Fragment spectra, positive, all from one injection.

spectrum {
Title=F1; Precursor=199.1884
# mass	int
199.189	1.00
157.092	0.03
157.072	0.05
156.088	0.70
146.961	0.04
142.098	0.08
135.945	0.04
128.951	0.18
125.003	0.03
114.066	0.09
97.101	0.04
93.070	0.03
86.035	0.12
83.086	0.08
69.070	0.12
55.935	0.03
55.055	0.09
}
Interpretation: Tentative composition C12H24NO+. What was isolated is the M+1 isotope of that ion. It comes off at 2.4 min.

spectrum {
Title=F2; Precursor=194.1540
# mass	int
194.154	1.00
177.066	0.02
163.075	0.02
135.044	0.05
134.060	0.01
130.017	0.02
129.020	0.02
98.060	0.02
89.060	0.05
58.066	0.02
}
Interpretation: Tentative composition C12H20NO+. This spectrum alone may not be enough to confirm it. It comes off at 2.4 min.

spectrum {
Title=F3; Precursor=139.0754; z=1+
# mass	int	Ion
139.075	0.22	precursor
121.065	0.01
121.040	0.05
116.972	0.03
111.081	0.03
111.064	0.01
110.060	0.17
109.052	0.11
98.068	0.08
97.065	1.00	C6H9O+
95.050	0.03
93.070	0.04	C7H9+
81.034	0.05	C5H5O+
79.055	0.08	C6H7+
69.071	0.01
69.045	0.03
69.034	0.01
67.055	0.01
58.066	0.01
56.966	0.07
}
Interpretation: C8H11O2+; most likely C8H10O2 as [M+H]+. No structure assigned. Estimated probability 0.78. It comes off at 2.4 min.

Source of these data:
Study organism: Water
Material: river water passive sampler extract
Method: in-house method, reversed-phase LC-HRMS
Tags: Network
Repository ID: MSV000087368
